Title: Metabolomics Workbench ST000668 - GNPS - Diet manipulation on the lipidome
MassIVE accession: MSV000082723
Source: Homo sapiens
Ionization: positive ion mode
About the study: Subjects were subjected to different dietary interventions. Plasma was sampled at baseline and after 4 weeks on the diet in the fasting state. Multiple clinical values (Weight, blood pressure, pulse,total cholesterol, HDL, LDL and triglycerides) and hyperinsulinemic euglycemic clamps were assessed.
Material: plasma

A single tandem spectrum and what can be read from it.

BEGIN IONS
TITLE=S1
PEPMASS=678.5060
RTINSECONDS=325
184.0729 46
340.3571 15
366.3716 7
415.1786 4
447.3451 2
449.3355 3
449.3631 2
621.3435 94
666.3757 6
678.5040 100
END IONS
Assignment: The ion is C36H73NO8P+. This scan alone may not settle the call.
